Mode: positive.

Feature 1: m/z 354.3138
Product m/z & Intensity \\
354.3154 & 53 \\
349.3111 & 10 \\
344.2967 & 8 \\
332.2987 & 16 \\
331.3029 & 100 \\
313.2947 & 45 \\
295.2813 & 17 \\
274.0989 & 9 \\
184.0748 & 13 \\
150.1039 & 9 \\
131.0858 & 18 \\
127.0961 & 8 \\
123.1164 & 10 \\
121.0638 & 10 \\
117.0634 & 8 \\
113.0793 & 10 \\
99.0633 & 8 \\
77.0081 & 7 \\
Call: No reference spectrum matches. No confident formula. Low-mass fragments fit 131.0858 C10H11+, 123.1164 C9H15+. It comes off at 447 s.

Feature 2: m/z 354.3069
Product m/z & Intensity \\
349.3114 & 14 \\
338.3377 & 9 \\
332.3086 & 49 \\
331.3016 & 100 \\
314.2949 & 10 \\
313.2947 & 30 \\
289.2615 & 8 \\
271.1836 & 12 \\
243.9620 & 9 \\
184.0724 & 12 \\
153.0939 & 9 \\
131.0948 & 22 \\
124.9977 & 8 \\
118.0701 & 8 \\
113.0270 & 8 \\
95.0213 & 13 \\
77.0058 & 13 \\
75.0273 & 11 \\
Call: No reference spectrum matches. No confident formula. It comes off at 448 s.

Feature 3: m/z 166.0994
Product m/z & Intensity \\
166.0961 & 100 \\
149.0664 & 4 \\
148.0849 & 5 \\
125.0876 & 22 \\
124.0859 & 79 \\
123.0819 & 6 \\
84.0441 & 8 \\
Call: Ion C8H12N3O+, likely [M+H]+ of C8H11N3O; structure open. It comes off at 450 s.
Ranked candidates for C8H11N3O [M+H]+: 0.06 N-(2,4-diaminophenyl)acetamide, CC(=O)Nc1ccc(N)cc1N | 0.05 CC(=O)Nc1ccc(C)c(N)n1 (in silico) | 0.04 CC(=O)Nc1nc(N)ccc1C (in silico) | 0.04 CC(=O)Nc1cc(C)cc(N)n1 (in silico) | 0.81 not listed
Fragment ions: m/z 84.0441 C4H6NO+ loss of C4H6N2 | m/z 124.0859 C6H10N3+ loss of C2H2O | m/z 166.0961 C8H12N3O+ (precursor)

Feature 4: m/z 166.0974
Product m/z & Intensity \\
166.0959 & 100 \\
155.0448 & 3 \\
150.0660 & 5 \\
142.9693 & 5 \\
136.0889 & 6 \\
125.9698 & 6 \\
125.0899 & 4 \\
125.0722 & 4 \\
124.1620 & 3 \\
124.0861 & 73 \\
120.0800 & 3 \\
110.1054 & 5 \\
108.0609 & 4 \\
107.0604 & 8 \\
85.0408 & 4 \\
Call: Ion C8H12N3O+, likely [M+H]+ of C8H11N3O; structure open. A better scan would help confirm this. It comes off at 455 s.
Ranked candidates for C8H11N3O [M+H]+: 0.07 N-(2,5-dimethylpyrimidin-4-yl)acetamide, CC(=O)Nc1nc(C)ncc1C (in silico) | 0.04 N-(4,6-dimethylpyrimidin-2-yl)acetamide, CC(=O)Nc1nc(C)cc(C)n1 | 0.89 not listed
Fragment ions: m/z 107.0604 C6H7N2+ loss of C2H5NO | m/z 124.0861 C6H10N3+ loss of C2H2O | m/z 150.0660 C7H8N3O+ loss of CH4 | m/z 166.0959 C8H12N3O+ (precursor)

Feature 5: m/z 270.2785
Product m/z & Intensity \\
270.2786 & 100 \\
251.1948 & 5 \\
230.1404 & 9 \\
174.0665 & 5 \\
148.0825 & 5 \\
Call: Tentative composition C17H36NO+. It comes off at 458 s.

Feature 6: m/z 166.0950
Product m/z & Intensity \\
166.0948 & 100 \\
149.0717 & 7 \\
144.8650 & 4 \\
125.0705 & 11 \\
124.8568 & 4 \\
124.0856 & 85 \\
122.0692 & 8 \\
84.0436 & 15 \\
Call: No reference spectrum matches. Formula candidates: C6H13N3NaO+ (score 0.39, explains 74%). Low-mass fragments fit 84.0436 C4H6NO+. Possible markers: 84.0436 (glutamate or glutamine fragment). It comes off at 468 s.

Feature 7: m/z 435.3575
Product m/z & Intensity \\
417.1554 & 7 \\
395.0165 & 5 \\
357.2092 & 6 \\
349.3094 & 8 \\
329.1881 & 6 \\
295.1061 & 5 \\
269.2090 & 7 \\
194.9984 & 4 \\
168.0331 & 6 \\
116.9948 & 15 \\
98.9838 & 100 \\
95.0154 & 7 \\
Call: Ion formula C24H52O4P+; adduct and structure open. A better scan would help confirm this. It comes off at 470 s.
Ranked candidates for C24H51O4P [M+H]+: 0.26 Tris(2-ethylhexyl)phosphate, CCCCC(CC)COP(=O)(OCC(CC)CCCC)OCC(CC)CCCC | 0.06 didodecyl hydrogen phosphate, CCCCCCCCCCCCOP(=O)(O)OCCCCCCCCCCCC | 0.05 tetracosyl dihydrogen phosphate, CCCCCCCCCCCCCCCCCCCCCCCCOP(=O)(O)O | 0.04 trioctyl phosphate, CCCCCCCCOP(=O)(OCCCCCCCC)OCCCCCCCC | 0.59 not listed
Fragment ions: m/z 98.9838 H4O4P+

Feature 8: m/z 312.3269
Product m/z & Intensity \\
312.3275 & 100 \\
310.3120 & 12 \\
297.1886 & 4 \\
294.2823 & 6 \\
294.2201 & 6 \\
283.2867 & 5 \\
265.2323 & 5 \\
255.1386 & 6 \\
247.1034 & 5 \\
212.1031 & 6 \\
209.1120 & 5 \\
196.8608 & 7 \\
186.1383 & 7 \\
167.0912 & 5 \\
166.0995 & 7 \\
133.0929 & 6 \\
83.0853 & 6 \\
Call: Ion formula C20H42NO+; adduct and structure open. A better scan would help confirm this. It comes off at 501 s.

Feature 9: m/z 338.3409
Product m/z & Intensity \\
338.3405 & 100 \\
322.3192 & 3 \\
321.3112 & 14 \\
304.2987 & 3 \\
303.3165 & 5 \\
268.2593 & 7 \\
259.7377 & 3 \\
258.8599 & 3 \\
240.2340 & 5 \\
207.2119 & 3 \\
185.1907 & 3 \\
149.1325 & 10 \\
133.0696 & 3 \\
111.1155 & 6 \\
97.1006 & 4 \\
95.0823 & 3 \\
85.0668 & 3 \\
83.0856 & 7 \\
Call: Ion formula C22H44NO+; adduct and structure open. A better scan would help confirm this. It comes off at 503 s.

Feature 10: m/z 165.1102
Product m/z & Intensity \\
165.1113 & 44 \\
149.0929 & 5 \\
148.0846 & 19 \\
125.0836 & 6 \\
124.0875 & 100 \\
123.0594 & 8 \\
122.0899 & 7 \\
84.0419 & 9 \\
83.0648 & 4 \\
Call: Tentative composition C6H14N4Na+. This spectrum alone may not be enough to confirm it. It comes off at 512 s.
Fragment ions: m/z 124.0875 C6H10N3+ loss of H4NNa | m/z 148.0846 C6H11N3Na+ loss of NH3 | m/z 165.1113 C6H14N4Na+ (precursor)

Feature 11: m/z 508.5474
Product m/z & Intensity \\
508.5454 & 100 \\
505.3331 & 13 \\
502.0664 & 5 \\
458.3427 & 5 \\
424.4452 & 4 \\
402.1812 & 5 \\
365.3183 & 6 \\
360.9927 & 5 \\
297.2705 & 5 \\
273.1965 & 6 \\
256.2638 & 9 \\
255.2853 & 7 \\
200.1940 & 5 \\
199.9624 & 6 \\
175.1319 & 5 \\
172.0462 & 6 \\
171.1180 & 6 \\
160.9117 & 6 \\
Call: Tentative composition C34H70NO+. A better scan would help confirm this. It comes off at 513 s.

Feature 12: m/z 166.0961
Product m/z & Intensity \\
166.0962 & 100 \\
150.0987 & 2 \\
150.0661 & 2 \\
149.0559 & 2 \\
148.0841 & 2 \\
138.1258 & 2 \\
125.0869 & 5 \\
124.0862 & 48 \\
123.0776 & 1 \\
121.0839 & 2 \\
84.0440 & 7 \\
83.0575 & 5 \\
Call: Tentative composition C6H13N3NaO+. A better scan would help confirm this. It comes off at 522 s.
Fragment ions: m/z 83.0575 C2H8N2Na+ loss of C4H5NO | m/z 84.0440 C4H6NO+ loss of C2H7N2Na | m/z 124.0862 C6H10N3+ loss of H3NaO | m/z 166.0962 C6H13N3NaO+ (precursor)

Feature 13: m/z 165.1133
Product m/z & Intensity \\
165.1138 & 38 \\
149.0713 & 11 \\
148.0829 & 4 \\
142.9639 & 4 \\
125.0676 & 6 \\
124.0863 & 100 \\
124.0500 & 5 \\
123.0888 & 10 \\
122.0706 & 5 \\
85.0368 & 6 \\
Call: Tentative composition C8H13N4+. A better scan would help confirm this. It comes off at 524 s.
Fragment ions: m/z 122.0706 C6H8N3+ loss of C2H5N | m/z 124.0863 C6H10N3+ loss of C2H3N | m/z 165.1138 C8H13N4+ (precursor)

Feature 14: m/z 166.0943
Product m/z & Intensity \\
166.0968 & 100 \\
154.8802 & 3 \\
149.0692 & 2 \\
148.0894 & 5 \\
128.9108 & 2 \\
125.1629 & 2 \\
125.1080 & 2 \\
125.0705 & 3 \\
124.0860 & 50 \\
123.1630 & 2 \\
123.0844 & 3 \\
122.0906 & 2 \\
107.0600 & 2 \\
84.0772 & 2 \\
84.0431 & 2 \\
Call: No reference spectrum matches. Formula candidates: C6H13N3NaO+ (score 0.10, explains 47%). Low-mass fragments fit 124.0860 C6H10N3+. It comes off at 532 s.

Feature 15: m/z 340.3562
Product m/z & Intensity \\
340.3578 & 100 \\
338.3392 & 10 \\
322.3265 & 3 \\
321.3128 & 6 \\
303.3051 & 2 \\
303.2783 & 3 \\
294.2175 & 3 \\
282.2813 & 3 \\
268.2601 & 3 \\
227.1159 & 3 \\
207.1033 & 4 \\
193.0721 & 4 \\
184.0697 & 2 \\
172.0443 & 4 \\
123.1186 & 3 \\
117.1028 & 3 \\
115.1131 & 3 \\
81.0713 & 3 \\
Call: Ion formula C22H46NO+; adduct and structure open. A better scan would help confirm this. It comes off at 536 s.

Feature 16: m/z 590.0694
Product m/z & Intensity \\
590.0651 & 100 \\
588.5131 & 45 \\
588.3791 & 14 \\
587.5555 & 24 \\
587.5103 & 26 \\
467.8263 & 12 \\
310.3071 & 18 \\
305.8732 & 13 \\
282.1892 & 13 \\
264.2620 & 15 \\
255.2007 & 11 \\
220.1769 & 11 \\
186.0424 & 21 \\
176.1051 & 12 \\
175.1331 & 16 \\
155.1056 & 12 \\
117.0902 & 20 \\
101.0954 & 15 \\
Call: Likely inorganic or metal-containing ion. A better scan would help confirm this. It comes off at 537 s.

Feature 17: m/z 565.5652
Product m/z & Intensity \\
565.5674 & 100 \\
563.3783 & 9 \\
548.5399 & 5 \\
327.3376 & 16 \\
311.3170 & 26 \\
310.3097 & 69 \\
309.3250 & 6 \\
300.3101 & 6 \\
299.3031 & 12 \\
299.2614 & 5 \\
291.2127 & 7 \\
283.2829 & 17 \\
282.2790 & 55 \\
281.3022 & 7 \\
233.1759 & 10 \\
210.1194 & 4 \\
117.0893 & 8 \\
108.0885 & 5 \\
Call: [M+H]+ of C36H72N2O2; probably N-[2-(hexadecanoylamino)ethyl]octadecanamide, CCCCCCCCCCCCCCCCCC(=O)NCCNC(=O)CCCCCCCCCCCCCCC or a near isomer. It comes off at 542 s.
Ranked candidates for C36H72N2O2 [M+H]+: 0.73 N-[2-(hexadecanoylamino)ethyl]octadecanamide, CCCCCCCCCCCCCCCCCC(=O)NCCNC(=O)CCCCCCCCCCCCCCC | 0.27 not listed
Fragment ions: m/z 282.2790 C18H36NO+ | m/z 299.3031 C18H39N2O+ | m/z 309.3250 C20H41N2+ | m/z 310.3097 C20H40NO+ | m/z 327.3376 C20H43N2O+ | m/z 548.5399 C36H70NO2+ loss of NH3 | m/z 565.5674 C36H73N2O2+ (precursor)

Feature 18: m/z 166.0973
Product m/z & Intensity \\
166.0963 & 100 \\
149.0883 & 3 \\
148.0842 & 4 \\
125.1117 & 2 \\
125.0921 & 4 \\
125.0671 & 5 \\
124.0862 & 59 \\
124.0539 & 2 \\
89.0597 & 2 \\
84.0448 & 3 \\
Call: Ion C8H12N3O+, likely [M+H]+ of C8H11N3O; structure open. A better scan would help confirm this. It comes off at 548 s.
Ranked candidates for C8H11N3O [M+H]+: 0.08 N-(2,5-dimethylpyrimidin-4-yl)acetamide, CC(=O)Nc1nc(C)ncc1C (in silico) | 0.04 CC(=O)Nc1cnc(C)nc1C (in silico) | 0.03 CC(=O)Nc1nc(C)cnc1C (in silico) | 0.85 not listed
Fragment ions: m/z 84.0448 C4H6NO+ loss of C4H6N2 | m/z 124.0862 C6H10N3+ loss of C2H2O | m/z 166.0963 C8H12N3O+ (precursor)

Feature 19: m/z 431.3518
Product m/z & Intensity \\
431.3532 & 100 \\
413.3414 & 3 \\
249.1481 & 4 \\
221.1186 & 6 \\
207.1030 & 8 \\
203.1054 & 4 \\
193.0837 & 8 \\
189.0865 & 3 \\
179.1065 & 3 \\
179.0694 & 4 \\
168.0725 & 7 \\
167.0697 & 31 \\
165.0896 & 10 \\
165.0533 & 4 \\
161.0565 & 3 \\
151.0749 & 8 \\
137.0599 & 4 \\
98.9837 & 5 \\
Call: Tentative composition C28H47O3+. It comes off at 553 s.
Ranked candidates for C28H46O3 [M+H]+: 0.11 CC1=C(C)C2=C(CCC(C)(CCCC(C)CCCC(C)CCCC(C)C)O2)C(=O)C1=O | 0.06 CC(=CCC1=C(O)C(C)=C(C)C(=O)C1=O)CCCC(C)CCCC(C)CCCC(C)C | 0.05 Cc1c(O)cc2c(c1C)OC(C)(CCCC(C)CCCC(C)CCCC(C)C)CC2=O | 0.03 Cc1c(O)cc2c(c1C=O)OC(C)(CCCC(C)CCCC(C)CCCC(C)C)CC2 | 0.75 not listed
Fragment ions: m/z 137.0599 C8H9O2+ | m/z 151.0749 C9H11O2+ | m/z 165.0533 C9H9O3+ | m/z 165.0896 C10H13O2+ | m/z 167.0697 C9H11O3+ | m/z 179.0694 C10H11O3+ | m/z 179.1065 C11H15O2+ | m/z 203.1054 C13H15O2+ | m/z 249.1481 C15H21O3+ loss of C13H26 | m/z 413.3414 C28H45O2+ loss of H2O | m/z 431.3532 C28H47O3+ (precursor)

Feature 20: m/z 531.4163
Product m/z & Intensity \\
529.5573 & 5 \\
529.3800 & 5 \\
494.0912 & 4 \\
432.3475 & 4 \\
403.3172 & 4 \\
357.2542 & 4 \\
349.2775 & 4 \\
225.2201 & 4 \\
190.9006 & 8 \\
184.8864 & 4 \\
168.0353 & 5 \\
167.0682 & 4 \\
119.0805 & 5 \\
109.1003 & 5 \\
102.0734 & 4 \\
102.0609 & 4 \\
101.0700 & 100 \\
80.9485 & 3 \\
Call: Tentative composition C32H55N2O4+. It comes off at 553 s.
Ranked candidates for C32H54N2O4 [M+H]+: 0.14 CC(C)CCCC(C)C1CCC2C3CC=C4CC(O)CC(OC(=O)C(N)CCC(N)=O)C4(C)C3CCC12C | 0.86 not listed
Fragment ions: m/z 101.0700 C4H9N2O+ | m/z 109.1003 C8H13+ | m/z 119.0805 C4H11N2O2+

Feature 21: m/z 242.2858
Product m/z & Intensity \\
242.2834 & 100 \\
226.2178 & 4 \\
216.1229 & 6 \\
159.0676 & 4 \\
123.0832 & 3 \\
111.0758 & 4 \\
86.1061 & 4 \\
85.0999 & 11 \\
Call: Ion formula C16H36N+; adduct and structure open. A better scan would help confirm this. It comes off at 554 s.

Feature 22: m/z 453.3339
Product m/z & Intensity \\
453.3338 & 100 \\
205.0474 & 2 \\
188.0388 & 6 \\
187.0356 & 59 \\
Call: Tentative composition C28H46NaO3+. It comes off at 554 s.
Ranked candidates for C28H46O3 [M+Na]+: 0.11 Cc1c(O)cc2c(c1C=O)OC(C)(CCCC(C)CCCC(C)CCCC(C)C)CC2 | 0.10 Cc1cc(O)c(C=O)c2c1OC(C)(CCCC(C)CCCC(C)CCCC(C)C)CC2 | 0.06 CC(=O)c1c(O)ccc2c1OC(C)(CCCC(C)CCCC(C)CCCC(C)C)CC2 | 0.04 CC(=O)c1cc2c(cc1O)OC(C)(CCCC(C)CCCC(C)CCCC(C)C)CC2 | 0.69 not listed
Fragment ions: m/z 187.0356 C9H8NaO3+ | m/z 453.3338 C28H46NaO3+ (precursor)

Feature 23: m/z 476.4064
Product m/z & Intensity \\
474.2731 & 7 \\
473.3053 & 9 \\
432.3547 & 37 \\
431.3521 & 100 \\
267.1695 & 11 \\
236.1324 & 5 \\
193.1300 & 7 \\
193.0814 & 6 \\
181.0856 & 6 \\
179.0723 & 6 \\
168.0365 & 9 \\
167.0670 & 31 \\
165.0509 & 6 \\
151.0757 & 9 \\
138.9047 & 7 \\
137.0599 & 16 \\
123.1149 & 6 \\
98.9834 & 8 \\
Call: Tentative composition C30H54NO3+. A better scan would help confirm this. It comes off at 554 s.
Fragment ions: m/z 137.0599 C8H9O2+ | m/z 151.0757 C9H11O2+ | m/z 181.0856 C10H13O3+ | m/z 431.3521 C28H47O3+ loss of C2H7N

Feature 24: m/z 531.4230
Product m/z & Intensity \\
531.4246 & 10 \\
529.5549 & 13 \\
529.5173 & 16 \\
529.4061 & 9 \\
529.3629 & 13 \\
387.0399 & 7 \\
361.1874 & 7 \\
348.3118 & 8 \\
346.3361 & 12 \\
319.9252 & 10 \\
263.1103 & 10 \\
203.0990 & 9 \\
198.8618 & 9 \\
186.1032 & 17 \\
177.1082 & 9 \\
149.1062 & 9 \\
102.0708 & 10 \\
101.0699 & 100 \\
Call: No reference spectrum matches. No confident formula. Low-mass fragments fit 149.1062 C9H13N2+, 101.0699 C4H9N2O+. It comes off at 555 s.

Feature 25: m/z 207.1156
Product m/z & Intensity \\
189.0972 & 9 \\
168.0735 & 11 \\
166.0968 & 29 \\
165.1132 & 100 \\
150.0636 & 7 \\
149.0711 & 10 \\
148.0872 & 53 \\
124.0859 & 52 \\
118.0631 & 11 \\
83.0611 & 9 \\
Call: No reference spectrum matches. No confident formula. It comes off at 556 s.

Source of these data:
MS platform: maXis
Study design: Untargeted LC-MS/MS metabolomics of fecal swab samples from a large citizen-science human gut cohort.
Run type: blank
Data set: AmericanGut3K dataset
